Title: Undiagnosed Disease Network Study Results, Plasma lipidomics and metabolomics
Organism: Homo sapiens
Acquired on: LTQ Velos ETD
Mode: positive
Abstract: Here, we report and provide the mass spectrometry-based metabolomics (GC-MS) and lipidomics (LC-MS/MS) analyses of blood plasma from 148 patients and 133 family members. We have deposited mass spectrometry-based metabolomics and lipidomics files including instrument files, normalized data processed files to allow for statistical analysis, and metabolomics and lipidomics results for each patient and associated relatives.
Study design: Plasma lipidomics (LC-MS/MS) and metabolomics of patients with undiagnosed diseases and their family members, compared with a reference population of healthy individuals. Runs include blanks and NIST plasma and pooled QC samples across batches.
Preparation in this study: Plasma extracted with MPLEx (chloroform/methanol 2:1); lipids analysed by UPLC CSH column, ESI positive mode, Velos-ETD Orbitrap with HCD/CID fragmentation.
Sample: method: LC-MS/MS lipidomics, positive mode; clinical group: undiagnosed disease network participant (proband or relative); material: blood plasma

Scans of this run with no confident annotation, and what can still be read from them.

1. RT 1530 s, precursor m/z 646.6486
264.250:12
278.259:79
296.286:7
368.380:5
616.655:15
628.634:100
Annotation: Ion formula probably C43H84NO2+. A better scan would help confirm this.

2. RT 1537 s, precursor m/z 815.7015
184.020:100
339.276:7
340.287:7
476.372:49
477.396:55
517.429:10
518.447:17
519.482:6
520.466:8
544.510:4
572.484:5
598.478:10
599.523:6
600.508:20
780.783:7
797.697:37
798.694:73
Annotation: Ion formula probably C47H96N2O6P+. A better scan would help confirm this. Estimated probability 0.59.
Assigned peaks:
339.276: C16H40N2O3P+

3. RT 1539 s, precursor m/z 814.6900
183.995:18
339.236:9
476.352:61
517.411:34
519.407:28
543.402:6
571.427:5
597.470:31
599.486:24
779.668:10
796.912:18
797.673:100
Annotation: Ion formula probably C51H92NO6+.

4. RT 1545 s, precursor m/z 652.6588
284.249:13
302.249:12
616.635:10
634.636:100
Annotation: The ion is C42H86NO3+. Much of the strong signal is not assigned to this ion.

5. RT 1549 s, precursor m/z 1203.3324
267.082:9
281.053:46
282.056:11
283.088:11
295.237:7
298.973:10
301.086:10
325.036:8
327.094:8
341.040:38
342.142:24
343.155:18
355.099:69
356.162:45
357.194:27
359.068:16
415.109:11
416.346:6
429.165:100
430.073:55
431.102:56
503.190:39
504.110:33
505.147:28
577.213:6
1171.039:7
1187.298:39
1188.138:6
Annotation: Reads as siloxane background ion. A better scan would help confirm this. Estimated probability 0.93.

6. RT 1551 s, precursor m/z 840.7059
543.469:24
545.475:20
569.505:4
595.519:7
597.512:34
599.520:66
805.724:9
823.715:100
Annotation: Ion formula probably C53H94NO6+.

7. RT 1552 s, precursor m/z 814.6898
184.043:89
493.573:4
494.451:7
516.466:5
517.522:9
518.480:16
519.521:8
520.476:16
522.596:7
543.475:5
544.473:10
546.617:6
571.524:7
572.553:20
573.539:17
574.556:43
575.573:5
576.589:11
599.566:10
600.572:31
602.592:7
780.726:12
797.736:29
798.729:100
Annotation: Ion formula probably C51H92NO6+. Much of the strong signal is not assigned to this ion.

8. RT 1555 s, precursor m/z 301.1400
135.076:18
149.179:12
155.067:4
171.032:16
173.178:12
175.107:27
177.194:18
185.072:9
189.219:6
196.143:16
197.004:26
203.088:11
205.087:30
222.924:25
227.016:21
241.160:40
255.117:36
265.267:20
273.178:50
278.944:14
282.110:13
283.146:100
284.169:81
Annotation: Ion formula probably C16H22NaO4+. A better scan would help confirm this. Much of the strong signal is not assigned to this ion.

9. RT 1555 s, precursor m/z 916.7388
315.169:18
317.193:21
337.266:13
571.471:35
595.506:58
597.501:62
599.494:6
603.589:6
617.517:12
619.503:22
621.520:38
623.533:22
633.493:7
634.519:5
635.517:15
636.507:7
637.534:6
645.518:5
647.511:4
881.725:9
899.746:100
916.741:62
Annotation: Ion formula probably C59H98NO6+.

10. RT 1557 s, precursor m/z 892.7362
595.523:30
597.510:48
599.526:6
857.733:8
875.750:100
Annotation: Ion formula probably C57H98NO6+. A better scan would help confirm this. Much of the strong signal is not assigned to this ion.

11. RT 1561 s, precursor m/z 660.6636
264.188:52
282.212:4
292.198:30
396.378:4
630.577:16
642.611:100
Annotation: The ion is C44H86NO2+. A better scan would help confirm this. Much of the strong signal is not assigned to this ion.

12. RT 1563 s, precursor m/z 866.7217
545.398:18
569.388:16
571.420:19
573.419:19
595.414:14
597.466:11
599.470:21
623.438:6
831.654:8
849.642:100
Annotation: Ion formula probably C55H96NO6+. Much of the strong signal is not assigned to this ion.

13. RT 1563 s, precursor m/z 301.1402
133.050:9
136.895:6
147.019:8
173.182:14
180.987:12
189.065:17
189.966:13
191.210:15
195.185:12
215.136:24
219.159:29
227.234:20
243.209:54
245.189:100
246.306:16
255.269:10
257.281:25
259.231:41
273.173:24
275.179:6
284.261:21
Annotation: Ion formula probably C16H22NaO4+. A better scan would help confirm this. Much of the strong signal is not assigned to this ion.

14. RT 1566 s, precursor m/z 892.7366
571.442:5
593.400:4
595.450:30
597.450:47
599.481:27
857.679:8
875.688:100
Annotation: Ion formula probably C57H98NO6+. Much of the strong signal is not assigned to this ion.

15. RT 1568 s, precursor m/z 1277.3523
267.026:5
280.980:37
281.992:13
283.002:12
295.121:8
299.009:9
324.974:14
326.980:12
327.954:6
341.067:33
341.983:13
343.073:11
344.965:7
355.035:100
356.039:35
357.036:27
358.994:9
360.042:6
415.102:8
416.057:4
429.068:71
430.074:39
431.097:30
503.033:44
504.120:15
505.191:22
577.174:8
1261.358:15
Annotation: Reads as siloxane background ion. A better scan would help confirm this. Estimated probability 0.93.
